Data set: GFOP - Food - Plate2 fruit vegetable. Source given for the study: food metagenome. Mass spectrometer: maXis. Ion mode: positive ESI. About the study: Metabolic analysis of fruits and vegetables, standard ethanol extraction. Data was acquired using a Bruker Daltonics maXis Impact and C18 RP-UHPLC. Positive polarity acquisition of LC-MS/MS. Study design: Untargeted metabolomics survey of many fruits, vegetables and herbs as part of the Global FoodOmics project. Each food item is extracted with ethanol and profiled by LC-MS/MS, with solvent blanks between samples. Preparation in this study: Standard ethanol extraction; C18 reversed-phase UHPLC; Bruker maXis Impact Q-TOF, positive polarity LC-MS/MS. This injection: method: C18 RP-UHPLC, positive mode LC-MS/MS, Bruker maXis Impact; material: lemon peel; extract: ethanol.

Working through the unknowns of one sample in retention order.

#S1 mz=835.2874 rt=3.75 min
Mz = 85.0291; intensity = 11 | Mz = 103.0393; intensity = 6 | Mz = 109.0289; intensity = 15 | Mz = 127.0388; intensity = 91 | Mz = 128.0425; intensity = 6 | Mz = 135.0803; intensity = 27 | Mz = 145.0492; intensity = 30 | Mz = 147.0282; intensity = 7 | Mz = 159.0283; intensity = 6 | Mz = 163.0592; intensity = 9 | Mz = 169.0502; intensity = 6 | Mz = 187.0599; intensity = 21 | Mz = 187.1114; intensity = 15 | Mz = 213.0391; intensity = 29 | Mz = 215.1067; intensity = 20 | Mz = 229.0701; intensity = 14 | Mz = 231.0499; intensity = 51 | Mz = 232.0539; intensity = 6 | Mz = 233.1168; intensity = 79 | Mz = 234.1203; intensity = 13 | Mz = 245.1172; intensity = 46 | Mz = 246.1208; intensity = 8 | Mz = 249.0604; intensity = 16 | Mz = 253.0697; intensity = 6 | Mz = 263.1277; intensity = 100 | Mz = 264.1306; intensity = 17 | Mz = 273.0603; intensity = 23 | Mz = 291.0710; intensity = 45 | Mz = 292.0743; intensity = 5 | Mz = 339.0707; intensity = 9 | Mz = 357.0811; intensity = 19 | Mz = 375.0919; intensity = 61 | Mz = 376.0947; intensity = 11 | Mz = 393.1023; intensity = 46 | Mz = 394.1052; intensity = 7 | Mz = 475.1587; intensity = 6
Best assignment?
Fragments with one fitting formula: 145.0492 C6H9O4+, 135.0803 C9H11O+, 127.0388 C6H7O3+, 103.0393 C4H7O3+.

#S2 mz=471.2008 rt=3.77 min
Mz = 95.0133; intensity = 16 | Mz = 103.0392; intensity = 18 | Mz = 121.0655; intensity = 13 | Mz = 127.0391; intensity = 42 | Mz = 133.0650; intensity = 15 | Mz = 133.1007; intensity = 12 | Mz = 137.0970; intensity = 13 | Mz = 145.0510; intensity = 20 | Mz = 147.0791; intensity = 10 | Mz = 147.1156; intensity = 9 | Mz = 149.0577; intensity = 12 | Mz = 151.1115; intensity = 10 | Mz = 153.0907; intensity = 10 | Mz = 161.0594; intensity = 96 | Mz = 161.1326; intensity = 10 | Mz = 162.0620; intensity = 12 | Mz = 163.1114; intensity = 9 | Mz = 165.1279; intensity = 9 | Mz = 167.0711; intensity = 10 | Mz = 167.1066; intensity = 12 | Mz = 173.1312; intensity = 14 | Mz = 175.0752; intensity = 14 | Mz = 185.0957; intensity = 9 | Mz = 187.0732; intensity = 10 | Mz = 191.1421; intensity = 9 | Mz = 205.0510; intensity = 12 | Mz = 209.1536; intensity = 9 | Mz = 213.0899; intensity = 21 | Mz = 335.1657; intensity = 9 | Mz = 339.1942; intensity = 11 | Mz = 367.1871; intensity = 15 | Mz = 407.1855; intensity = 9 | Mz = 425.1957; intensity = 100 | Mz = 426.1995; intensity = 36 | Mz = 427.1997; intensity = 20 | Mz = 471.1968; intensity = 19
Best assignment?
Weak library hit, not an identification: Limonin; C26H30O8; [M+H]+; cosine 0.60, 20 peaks. Losses from the precursor: CH2O2 to 425.1957. Fragments with one fitting formula: 167.1066 C10H15O2+, 163.1114 C11H15O+, 161.1326 C12H17+, 151.1115 C10H15O+, 145.0510 C7H5N4+, 133.1007 C10H13+, 127.0391 C6H7O3+, 103.0392 C4H7O3+.

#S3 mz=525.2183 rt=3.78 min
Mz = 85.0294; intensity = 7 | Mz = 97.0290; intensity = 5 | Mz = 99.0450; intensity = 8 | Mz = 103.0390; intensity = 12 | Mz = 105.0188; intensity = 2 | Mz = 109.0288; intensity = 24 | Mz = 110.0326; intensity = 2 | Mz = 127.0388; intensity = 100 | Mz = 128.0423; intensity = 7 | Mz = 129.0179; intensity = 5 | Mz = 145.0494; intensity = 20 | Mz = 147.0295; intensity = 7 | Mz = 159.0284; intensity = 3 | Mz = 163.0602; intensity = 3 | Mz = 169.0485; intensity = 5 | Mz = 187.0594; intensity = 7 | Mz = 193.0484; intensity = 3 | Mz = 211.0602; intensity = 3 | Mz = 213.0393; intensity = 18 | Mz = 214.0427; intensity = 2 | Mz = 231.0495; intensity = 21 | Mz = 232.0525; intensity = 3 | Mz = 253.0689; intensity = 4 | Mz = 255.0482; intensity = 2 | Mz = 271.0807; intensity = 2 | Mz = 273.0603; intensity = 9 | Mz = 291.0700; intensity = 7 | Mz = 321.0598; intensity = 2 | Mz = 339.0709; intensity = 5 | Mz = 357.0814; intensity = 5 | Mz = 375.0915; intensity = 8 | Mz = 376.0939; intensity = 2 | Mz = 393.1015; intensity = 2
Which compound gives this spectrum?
Ion C22H37O14+, likely [M+H]+ of C22H36O14; structure open. Likely class: Saccharolipids.
Peak formulas, by exact mass: 97.0290 = C5H5O2+; 99.0450 = C5H7O2+; 103.0390 = C4H7O3+; 109.0288 = C6H5O2+; 127.0388 = C6H7O3+; 129.0179 = C5H5O4+; 145.0494 = C6H9O4+; 147.0295 = C5H7O5+; 169.0485 = C8H9O4+; 187.0594 = C8H11O5+; 213.0393 = C9H9O6+; 231.0495 = C9H11O7+; 273.0603 = C11H13O8+; 291.0700 = C11H15O9+

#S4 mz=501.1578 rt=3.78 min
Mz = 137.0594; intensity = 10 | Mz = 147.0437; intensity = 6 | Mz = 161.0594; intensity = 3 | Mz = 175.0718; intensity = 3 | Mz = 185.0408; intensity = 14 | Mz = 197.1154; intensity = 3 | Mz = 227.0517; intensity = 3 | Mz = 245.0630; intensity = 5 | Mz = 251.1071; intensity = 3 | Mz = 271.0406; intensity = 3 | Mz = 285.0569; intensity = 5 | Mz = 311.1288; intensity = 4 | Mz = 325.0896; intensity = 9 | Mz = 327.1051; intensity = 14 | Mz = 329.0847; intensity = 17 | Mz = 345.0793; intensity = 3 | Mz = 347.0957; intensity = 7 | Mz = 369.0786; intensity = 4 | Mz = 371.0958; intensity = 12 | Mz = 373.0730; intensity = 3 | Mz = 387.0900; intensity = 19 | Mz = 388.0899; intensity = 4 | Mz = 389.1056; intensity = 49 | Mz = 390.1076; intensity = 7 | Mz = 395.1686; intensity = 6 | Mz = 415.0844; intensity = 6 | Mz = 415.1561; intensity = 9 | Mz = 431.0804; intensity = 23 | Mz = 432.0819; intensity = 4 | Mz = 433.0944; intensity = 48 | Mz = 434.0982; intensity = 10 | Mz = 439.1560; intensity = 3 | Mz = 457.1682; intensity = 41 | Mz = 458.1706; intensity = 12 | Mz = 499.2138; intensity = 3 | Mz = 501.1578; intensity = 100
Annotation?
Ion C20H30NaO13+, likely [M+Na]+ of C20H30O13; structure open.
Peak formulas, by exact mass: 137.0594 = C8H9O2+; 147.0437 = C9H7O2+; 161.0594 = C10H9O2+; 197.1154 = C9H18NaO3+; 227.0517 = C8H12NaO6+; 245.0630 = C8H14NaO7+; 251.1071 = C17H15O2+; 325.0896 = C13H18NaO8+; 327.1051 = C13H20NaO8+; 329.0847 = C12H18NaO9+; 345.0793 = C12H18NaO10+; 347.0957 = C12H20NaO10+; 369.0786 = C14H18NaO10+; 373.0730 = C13H18NaO11+; 387.0900 = C14H20NaO11+; 389.1056 = C14H22NaO11+; 395.1686 = C18H28NaO8+; 415.0844 = C15H20NaO12+ (loss of C5H10O); 415.1561 = C17H28NaO10+ (loss of C3H2O3); 431.0804 = C15H20NaO13+ (loss of C5H10); 433.0944 = C15H22NaO13+ (loss of C5H8); 439.1560 = C19H28NaO10+ (loss of CH2O3); 457.1682 = C19H30NaO11+ (loss of CO2); 501.1578 = precursor

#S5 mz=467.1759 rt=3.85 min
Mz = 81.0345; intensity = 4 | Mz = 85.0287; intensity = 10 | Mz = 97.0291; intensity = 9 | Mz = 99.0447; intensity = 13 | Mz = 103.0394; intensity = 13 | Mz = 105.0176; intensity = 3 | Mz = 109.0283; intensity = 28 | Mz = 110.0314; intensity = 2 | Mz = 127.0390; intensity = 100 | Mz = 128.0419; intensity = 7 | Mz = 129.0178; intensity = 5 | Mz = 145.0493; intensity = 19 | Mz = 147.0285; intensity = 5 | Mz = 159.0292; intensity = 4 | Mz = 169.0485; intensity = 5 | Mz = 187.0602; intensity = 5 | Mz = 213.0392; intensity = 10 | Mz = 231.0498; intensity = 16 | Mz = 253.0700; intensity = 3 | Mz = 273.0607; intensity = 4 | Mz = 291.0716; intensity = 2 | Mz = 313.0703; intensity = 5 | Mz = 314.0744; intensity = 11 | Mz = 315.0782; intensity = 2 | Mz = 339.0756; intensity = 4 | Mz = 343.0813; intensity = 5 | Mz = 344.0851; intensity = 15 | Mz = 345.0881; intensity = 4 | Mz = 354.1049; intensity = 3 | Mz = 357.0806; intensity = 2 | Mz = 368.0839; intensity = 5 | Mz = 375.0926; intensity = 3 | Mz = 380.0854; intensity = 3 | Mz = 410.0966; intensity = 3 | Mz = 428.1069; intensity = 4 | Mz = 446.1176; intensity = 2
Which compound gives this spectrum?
Ion C19H31O13+, likely [M+H]+ of C19H30O13; structure open.
Peak formulas, by exact mass: 85.0287 = C4H5O2+; 97.0291 = C5H5O2+; 99.0447 = C5H7O2+; 103.0394 = C4H7O3+; 109.0283 = C6H5O2+; 127.0390 = C6H7O3+; 129.0178 = C5H5O4+; 145.0493 = C6H9O4+; 147.0285 = C5H7O5+; 169.0485 = C8H9O4+; 187.0602 = C8H11O5+; 213.0392 = C9H9O6+; 231.0498 = C9H11O7+

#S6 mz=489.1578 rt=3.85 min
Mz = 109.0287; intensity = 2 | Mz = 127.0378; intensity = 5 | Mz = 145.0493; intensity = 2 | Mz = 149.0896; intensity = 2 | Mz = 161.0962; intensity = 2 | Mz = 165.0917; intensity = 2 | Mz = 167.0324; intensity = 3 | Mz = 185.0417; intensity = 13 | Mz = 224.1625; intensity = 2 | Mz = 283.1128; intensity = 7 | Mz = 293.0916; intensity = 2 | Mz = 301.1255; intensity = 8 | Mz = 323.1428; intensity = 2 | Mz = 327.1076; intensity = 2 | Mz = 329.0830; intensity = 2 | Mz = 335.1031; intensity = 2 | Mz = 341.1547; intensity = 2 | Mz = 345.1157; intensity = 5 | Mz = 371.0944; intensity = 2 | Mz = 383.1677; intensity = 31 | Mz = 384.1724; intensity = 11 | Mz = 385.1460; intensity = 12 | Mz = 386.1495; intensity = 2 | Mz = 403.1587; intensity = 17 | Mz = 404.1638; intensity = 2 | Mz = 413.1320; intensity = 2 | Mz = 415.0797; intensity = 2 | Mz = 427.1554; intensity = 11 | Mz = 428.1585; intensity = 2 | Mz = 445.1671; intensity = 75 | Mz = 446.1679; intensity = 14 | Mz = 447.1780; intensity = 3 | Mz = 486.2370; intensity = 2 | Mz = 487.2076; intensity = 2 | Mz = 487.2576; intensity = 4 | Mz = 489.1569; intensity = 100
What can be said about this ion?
Ion C19H30NaO13+, likely [M+Na]+ of C19H30O13; structure open. This ion alone may not settle the call.
Peak formulas, by exact mass: 185.0417 = C6H10NaO5+; 301.1255 = C12H22NaO7+; 345.1157 = C13H22NaO9+; 383.1677 = C17H28NaO8+; 385.1460 = C16H26NaO9+; 403.1587 = C18H27O10+ (loss of CH3NaO3); 445.1671 = C18H30NaO11+ (loss of CO2); 489.1569 = precursor

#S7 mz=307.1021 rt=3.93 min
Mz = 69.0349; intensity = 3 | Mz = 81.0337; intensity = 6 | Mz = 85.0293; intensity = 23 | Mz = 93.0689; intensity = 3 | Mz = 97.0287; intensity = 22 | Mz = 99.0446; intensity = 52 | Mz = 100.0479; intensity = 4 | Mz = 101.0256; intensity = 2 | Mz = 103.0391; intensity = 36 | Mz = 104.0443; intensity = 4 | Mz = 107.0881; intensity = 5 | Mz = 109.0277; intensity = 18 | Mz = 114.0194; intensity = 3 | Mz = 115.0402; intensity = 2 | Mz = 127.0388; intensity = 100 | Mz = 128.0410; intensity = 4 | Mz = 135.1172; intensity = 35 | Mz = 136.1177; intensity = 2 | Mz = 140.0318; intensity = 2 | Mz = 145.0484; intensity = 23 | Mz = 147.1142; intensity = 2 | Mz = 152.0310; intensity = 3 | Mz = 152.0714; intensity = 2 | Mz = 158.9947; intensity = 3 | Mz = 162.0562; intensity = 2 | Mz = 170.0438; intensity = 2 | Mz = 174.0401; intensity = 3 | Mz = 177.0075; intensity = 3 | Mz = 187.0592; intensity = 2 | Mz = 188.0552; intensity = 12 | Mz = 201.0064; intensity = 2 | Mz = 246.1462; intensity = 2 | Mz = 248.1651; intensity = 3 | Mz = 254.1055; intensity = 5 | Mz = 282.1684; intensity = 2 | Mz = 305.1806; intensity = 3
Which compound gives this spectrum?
Ion formula probably C12H19O9+.
Ranked candidates for C12H20O10 [M+H-H2O]+: CC(O)(CC(=O)O)CC(=O)OCC1OC(O)C(O)C(O)C1O, p=30%; something else, p=70%
Peak formulas, by exact mass: 81.0337 = C5H5O+; 85.0293 = C4H5O2+; 97.0287 = C5H5O2+; 99.0446 = C5H7O2+; 103.0391 = C4H7O3+; 109.0277 = C6H5O2+; 127.0388 = C6H7O3+; 145.0484 = C6H9O4+

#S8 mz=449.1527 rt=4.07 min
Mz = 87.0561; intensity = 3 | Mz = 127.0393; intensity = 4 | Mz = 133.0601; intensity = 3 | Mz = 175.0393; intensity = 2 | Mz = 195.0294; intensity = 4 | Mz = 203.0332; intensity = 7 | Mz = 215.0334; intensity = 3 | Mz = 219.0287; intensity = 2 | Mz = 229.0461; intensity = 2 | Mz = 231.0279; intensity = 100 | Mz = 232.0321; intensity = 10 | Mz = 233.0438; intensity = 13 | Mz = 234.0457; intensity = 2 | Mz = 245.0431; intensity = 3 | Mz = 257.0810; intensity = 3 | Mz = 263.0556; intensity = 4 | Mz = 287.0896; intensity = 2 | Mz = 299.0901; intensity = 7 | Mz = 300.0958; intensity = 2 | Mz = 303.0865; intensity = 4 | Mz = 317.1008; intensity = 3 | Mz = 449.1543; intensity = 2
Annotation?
No confident match or formula.

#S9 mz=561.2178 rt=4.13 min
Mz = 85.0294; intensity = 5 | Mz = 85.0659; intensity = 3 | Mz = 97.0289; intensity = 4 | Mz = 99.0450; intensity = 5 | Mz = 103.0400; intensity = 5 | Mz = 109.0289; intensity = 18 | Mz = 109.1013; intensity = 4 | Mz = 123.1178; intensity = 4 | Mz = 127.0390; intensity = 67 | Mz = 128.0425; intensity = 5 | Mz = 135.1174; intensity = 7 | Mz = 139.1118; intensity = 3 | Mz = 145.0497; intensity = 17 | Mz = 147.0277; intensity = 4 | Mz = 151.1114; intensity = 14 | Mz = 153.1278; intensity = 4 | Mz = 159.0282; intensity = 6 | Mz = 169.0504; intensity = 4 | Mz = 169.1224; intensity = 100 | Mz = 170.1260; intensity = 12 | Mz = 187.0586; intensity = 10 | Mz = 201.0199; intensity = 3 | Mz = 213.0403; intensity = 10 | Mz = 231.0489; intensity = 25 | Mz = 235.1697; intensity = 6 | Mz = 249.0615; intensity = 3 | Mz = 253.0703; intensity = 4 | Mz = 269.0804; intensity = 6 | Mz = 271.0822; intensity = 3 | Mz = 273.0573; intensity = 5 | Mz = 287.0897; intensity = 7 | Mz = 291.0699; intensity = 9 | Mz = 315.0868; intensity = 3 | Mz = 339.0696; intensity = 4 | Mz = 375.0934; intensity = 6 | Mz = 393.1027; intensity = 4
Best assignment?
Ion C25H37O14+, likely [M+H]+ of C25H36O14; structure open.
Peak formulas, by exact mass: 97.0289 = C5H5O2+; 109.0289 = C6H5O2+; 109.1013 = C8H13+; 127.0390 = C6H7O3+; 135.1174 = C10H15+; 145.0497 = C6H9O4+; 151.1114 = C10H15O+; 159.0282 = C6H7O5+; 169.1224 = C10H17O2+; 231.0489 = C9H11O7+; 235.1697 = C15H23O2+; 269.0804 = C16H13O4+; 291.0699 = C11H15O9+; 393.1027 = C15H21O12+

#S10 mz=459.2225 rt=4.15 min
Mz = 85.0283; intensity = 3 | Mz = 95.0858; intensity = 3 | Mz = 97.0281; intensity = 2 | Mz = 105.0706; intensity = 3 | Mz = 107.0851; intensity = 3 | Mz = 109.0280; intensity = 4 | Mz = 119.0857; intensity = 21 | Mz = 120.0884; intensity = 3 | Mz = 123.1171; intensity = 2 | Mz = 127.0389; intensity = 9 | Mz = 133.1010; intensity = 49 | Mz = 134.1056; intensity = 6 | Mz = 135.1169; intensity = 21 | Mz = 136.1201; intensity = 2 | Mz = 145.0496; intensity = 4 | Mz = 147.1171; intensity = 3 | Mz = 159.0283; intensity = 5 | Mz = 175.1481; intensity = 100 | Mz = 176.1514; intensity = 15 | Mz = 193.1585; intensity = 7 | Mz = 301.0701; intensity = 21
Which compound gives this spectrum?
Ion C22H35O10+, likely [M+H]+ of C22H34O10; structure open.
Peak formulas, by exact mass: 119.0857 = C9H11+; 127.0389 = C6H7O3+; 133.1010 = C10H13+; 135.1169 = C10H15+; 159.0283 = C6H7O5+; 175.1481 = C13H19+; 193.1585 = C13H21O+

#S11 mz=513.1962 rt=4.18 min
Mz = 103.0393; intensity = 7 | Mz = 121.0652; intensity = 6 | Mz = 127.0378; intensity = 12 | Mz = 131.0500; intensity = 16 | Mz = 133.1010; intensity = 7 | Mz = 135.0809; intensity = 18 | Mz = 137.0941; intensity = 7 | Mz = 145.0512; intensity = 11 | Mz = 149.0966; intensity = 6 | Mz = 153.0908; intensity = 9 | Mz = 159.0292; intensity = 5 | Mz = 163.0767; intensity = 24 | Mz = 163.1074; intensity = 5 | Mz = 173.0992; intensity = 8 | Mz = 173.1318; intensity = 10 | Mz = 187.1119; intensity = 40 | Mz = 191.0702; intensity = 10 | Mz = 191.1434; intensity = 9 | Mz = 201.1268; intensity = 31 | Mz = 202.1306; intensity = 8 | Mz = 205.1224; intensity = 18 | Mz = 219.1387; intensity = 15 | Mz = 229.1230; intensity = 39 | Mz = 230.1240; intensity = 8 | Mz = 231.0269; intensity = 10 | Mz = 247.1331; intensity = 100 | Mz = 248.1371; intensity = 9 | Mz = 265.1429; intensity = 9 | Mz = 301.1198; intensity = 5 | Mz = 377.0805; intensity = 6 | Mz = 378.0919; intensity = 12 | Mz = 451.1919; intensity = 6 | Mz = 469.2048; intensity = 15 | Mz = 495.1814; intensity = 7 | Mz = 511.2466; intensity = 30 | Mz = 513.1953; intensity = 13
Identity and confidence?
Ion C24H33O12+, likely [M+H]+ of C24H32O12; structure open.
Peak formulas, by exact mass: 103.0393 = C4H7O3+; 121.0652 = C8H9O+; 131.0500 = C9H7O+; 133.1010 = C10H13+; 135.0809 = C9H11O+; 149.0966 = C10H13O+; 153.0908 = C9H13O2+; 159.0292 = C6H7O5+; 173.1318 = C13H17+; 187.1119 = C13H15O+; 191.0702 = C11H11O3+; 191.1434 = C13H19O+; 201.1268 = C14H17O+; 205.1224 = C13H17O2+; 219.1387 = C14H19O2+; 229.1230 = C15H17O2+; 247.1331 = C15H19O3+; 265.1429 = C15H21O4+; 513.1953 = precursor

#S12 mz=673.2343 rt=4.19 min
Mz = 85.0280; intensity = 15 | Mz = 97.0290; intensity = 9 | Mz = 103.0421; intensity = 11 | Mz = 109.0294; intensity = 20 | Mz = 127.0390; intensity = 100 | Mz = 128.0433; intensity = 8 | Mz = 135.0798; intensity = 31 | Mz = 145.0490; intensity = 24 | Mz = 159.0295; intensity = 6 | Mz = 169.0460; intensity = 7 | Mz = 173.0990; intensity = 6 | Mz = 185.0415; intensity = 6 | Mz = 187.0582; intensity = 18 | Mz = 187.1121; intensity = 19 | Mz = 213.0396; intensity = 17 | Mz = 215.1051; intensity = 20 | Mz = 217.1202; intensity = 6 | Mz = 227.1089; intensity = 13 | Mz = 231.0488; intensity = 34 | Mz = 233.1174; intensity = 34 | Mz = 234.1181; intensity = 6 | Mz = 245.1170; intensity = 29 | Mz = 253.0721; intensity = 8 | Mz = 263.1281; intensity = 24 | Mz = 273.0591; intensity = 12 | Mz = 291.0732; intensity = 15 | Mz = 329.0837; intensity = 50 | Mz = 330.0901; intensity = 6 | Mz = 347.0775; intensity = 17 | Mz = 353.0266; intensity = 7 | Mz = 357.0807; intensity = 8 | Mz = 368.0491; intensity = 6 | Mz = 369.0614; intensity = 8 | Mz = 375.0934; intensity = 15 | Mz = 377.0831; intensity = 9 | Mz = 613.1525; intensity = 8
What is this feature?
Ion C30H41O17+, likely [M+H]+ of C30H40O17; structure open.
Peak formulas, by exact mass: 85.0280 = C4H5O2+; 97.0290 = C5H5O2+; 127.0390 = C6H7O3+; 135.0798 = C9H11O+; 145.0490 = C6H9O4+; 159.0295 = C6H7O5+; 187.1121 = C13H15O+; 213.0396 = C9H9O6+; 231.0488 = C9H11O7+; 233.1174 = C14H17O3+; 245.1170 = C15H17O3+; 263.1281 = C15H19O4+; 357.0807 = C15H17O10+; 369.0614 = C19H13O8+

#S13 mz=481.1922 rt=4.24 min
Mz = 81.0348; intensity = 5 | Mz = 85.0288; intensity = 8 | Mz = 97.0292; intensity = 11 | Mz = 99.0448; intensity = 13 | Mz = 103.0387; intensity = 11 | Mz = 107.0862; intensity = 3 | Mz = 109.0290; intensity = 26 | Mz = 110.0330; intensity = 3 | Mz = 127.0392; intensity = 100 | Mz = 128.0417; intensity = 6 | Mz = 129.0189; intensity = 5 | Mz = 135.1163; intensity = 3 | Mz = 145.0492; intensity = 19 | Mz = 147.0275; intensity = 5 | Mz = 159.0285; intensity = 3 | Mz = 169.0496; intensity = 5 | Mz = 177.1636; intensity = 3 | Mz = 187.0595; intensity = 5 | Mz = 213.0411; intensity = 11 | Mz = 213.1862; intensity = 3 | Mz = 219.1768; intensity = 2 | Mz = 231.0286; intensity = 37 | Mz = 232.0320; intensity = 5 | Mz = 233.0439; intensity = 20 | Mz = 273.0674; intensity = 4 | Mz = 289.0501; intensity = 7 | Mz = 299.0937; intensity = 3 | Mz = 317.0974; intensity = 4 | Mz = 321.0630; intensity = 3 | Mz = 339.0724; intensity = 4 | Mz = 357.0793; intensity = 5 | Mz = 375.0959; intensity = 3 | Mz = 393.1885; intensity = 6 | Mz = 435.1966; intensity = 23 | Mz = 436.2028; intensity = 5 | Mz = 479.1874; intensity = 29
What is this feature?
Ion formula probably C20H33O13+.
Peak formulas, by exact mass: 85.0288 = C4H5O2+; 97.0292 = C5H5O2+; 99.0448 = C5H7O2+; 103.0387 = C4H7O3+; 109.0290 = C6H5O2+; 127.0392 = C6H7O3+; 129.0189 = C5H5O4+; 145.0492 = C6H9O4+; 169.0496 = C8H9O4+; 187.0595 = C8H11O5+; 231.0286 = C12H7O5+; 233.0439 = C12H9O5+

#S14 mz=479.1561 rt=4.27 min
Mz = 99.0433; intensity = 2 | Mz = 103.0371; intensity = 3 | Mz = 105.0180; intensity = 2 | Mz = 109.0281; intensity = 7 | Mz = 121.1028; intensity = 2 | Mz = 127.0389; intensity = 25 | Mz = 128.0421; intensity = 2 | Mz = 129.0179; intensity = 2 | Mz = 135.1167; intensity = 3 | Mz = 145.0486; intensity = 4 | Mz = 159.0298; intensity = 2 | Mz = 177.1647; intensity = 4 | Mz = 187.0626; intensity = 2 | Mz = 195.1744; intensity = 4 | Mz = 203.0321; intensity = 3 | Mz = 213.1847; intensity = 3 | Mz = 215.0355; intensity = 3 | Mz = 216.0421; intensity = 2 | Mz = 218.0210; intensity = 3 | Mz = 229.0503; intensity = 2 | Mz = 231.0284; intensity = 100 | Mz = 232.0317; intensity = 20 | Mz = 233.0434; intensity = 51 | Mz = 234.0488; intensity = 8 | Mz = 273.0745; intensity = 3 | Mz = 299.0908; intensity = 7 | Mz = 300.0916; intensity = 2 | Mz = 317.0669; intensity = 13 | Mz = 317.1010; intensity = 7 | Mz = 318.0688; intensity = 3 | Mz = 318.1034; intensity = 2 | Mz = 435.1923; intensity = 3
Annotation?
Candidate ion formulas, none certain: C24H23N4O7+ 0.15. Fragments with one fitting formula: 127.0389 C6H7O3+, 109.0281 C6H5O2+.

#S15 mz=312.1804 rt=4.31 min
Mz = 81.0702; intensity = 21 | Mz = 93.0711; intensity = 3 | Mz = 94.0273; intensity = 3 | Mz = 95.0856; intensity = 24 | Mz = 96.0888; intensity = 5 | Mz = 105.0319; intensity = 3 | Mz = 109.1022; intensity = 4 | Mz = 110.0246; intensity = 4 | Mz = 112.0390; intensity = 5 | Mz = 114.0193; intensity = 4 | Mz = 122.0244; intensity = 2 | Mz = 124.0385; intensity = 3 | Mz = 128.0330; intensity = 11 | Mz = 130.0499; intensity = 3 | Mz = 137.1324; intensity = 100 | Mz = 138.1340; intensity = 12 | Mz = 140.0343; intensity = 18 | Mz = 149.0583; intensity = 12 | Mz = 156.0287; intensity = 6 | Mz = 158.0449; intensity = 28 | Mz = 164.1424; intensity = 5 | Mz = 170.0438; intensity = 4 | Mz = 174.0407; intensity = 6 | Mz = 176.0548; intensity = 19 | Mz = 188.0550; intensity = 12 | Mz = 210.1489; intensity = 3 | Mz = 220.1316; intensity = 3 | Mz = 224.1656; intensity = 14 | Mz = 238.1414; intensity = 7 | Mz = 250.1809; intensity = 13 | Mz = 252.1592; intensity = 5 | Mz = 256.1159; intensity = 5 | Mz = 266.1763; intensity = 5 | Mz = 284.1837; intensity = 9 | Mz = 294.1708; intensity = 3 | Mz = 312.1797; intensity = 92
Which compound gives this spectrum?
Ion C16H26NO5+, likely [M+H]+ of C16H25NO5; structure open.
Peak formulas, by exact mass: 81.0702 = C6H9+; 95.0856 = C7H11+; 110.0246 = C5H4NO2+; 112.0390 = C5H6NO2+; 114.0193 = C4H4NO3+; 137.1324 = C10H17+; 140.0343 = C6H6NO3+; 156.0287 = C6H6NO4+; 158.0449 = C6H8NO4+; 164.1424 = C11H18N+; 170.0438 = C7H8NO4+; 176.0548 = C6H10NO5+; 188.0550 = C7H10NO5+; 250.1809 = C15H24NO2+ (loss of CH2O3); 252.1592 = C14H22NO3+ (loss of C2H4O2); 312.1797 = precursor

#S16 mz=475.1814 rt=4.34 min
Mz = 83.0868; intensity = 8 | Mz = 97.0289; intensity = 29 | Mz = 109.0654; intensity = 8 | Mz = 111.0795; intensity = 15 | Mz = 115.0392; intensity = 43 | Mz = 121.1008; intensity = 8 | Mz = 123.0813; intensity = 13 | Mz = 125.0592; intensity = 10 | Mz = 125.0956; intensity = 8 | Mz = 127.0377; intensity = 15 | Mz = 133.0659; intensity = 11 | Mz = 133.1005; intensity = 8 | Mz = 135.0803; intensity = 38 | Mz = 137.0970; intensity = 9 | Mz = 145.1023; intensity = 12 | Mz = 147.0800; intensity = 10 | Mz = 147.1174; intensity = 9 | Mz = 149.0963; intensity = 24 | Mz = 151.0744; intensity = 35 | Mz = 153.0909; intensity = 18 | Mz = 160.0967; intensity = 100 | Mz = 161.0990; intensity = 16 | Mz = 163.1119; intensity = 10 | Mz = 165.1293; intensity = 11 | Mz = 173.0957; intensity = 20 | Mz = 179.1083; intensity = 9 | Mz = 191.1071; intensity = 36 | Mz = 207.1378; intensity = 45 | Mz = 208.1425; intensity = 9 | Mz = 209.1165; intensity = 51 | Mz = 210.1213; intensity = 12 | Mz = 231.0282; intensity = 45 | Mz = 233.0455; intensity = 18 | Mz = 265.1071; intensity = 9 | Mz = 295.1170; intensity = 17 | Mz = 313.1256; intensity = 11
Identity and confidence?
Losses from the precursor: C6H12O6 to 295.1170. Fragments with one fitting formula: 163.1119 C11H15O+, 160.0967 C7H14NO3+, 153.0909 C9H13O2+, 149.0963 C10H13O+, 135.0803 C9H11O+, 125.0956 C8H13O+, 125.0592 C7H9O2+, 121.1008 C9H13+, 115.0392 C5H7O3+.
